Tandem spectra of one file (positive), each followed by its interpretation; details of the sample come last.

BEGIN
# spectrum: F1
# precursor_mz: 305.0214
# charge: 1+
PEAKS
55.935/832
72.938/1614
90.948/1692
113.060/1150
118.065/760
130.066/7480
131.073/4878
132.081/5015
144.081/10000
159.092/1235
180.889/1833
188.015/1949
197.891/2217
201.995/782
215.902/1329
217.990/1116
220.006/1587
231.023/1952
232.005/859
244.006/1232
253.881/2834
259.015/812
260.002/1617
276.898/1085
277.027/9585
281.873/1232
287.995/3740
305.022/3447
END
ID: Likely iron adduct ion: FeC12H13N2O4+. Estimated probability 0.62. Observed at 1.3 min.

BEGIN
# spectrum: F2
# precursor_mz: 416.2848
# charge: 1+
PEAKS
59.050/2400 "C3H7O+"
70.066/796
83.037/621
84.081/514
86.097/712
87.045/1312 "C4H7O2+"
89.060/10000 "C4H9O2+"
97.029/545 "C5H5O2+"
101.048/1561
103.076/677 "C5H11O2+"
125.015/1073
127.013/3154
133.086/6221 "C6H13O3+"
142.078/475
147.101/1107 "C7H15O3+"
151.030/647
172.061/569 "C7H10NO4+"
177.047/519
177.112/2153 "C8H17O4+"
181.060/550
189.063/1044
190.071/721 "C7H12NO5+"
191.128/978 "C9H19O4+"
195.123/451 "C8H19O5+"
235.155/527
240.079/512
398.119/1573
399.259/2661 "C18H39O9+ (NH3 lost)"
END
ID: Tentative composition C18H42NO9+. Estimated probability 0.77. Observed at 2.3 min.

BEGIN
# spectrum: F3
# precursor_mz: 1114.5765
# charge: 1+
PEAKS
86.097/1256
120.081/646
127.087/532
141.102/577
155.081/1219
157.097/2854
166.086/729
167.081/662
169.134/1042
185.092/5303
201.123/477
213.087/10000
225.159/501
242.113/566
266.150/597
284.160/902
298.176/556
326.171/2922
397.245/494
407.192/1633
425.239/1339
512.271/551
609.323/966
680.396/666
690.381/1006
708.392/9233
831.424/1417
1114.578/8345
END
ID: By mass alone: 120.081 C8H10N+, 86.097 C5H12N+. Formula: undetermined. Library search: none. Observed at 2.4 min.

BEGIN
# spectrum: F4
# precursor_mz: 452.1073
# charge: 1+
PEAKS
60.081/390 "C3H10N+"
86.097/934 "C5H12N+"
95.035/199
104.107/1656 "C5H14NO+"
124.037/432 "C4H7NNaO2+"
125.000/420
125.016/411 "C7H6Cl+"
125.993/185
176.024/1110 "C8H8ClNNa+"
184.073/1757
194.034/197
199.021/859 "C6H8NaO6+"
215.016/999 "C6H8NaO7+"
216.055/434 "C11H12ClNNa+"
217.032/225
227.040/400
230.047/712 "C12H12ClNaO+•"
231.055/278
231.076/216
238.099/174
244.045/1990 "C7H11NNaO7+"
245.050/243
258.065/3340
259.073/1610
260.053/174
260.081/6978 "C13H16ClNNaO+"
276.077/349 "C13H16ClNNaO2+"
452.108/10000 "C19H24ClNNaO8+ (precursor)"
END
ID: C19H24ClNNaO8+; most likely C19H24ClNO8 as [M+Na]+. No structure assigned. Another ion of the same compound would help confirm this. Estimated probability 0.74. Observed at 2.5 min.

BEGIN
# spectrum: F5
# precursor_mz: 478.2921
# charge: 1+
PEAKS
55.055/412 "C4H7+"
56.050/366
57.071/1028 "C4H9+"
62.061/349
65.039/302
67.055/515 "C5H7+"
69.071/392
71.074/2010
71.086/654 "C5H11+"
81.071/546 "C6H9+"
83.086/284
85.102/411 "C6H13+"
86.097/10000 "C5H12N+"
95.086/628 "C7H11+"
98.985/946 "H4O4P+"
109.101/286
125.000/2842 "C2H6O4P+"
137.000/308
163.016/3000 "C5H8O4P+"
181.026/405 "C5H10O5P+"
184.074/1045 "C5H15NO4P+"
337.274/1137 "C21H37O3+"
419.256/622 "C21H40O6P+ (C2H5NO lost)"
END
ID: Tentative composition C23H45NO7P+. Estimated probability 0.77. Observed at 2.9 min.

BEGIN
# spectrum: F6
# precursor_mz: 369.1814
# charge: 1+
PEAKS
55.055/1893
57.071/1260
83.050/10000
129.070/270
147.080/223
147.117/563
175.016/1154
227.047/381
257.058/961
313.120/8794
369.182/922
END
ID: Losses from the precursor: C4H8 to 313.120. Formula candidates: C19H30O5P+ (score 0.51, explains 98%); C24H26NaO2+ (score 0.08, explains 98%). If right, neutral C19H29O5P, [M+H]+. If C19H30O5P+: assigned ions: 313.120 C15H22O5P+, 257.058 C11H14O5P+, 175.016 C6H8O4P+, 147.117 C11H15+, 83.050 C5H7O+, 57.071 C4H9+, 55.055 C4H7+. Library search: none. Observed at 3.0 min.

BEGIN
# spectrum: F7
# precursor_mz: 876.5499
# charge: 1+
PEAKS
67.055/2698 "C5H7+"
69.071/936 "C5H9+"
71.074/1810
71.086/438 "C5H11+"
79.055/2128 "C6H7+"
81.071/1447 "C6H9+"
83.086/413 "C6H11+"
86.097/10000 "C5H12N+"
91.055/3899 "C7H7+"
93.070/1597 "C7H9+"
95.050/470 "C6H7O+"
95.086/1417 "C7H11+"
105.070/1641 "C8H9+"
107.086/640 "C8H11+"
109.102/531 "C8H13+"
117.071/685 "C9H9+"
119.086/900 "C9H11+"
125.000/1847
129.070/519 "C10H9+"
131.086/764 "C10H11+"
133.101/461 "C10H13+"
146.982/6738 "C2H5NaO4P+"
184.074/5957
577.518/897 "C35H70NaO4+"
603.535/770
693.485/8477
817.476/3584
876.550/2761 "C50H80NNaO8P+ (precursor)"
END
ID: Probably PC 42:10, C50H80NO8P, as [M+Na]+. Estimated probability 0.81. Observed at 3.6 min.

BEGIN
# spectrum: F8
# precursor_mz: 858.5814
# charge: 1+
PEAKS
60.082/536 "C3H10N+"
71.074/405
86.097/2947 "C5H12N+"
98.985/262
104.107/228
125.000/1992 "C2H6O4P+"
184.074/10000 "C5H15NO4P+"
185.077/205
END
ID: Tentative composition C46H85NO11P+. Estimated probability 0.80. Observed at 3.8 min.

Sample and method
Organism: Mus musculus
Instrument: Q Exactive Plus
Sample metadata: treatment: influenza A virus infection; material: plasma; method: C8 reverse phase, positive polarity, ddMS2, Q Exactive Plus; latitude and longitude as deposited: 35.19 N, 97.44 W; extract: methanol-water then dichloromethane-methanol; health: influenza
Study: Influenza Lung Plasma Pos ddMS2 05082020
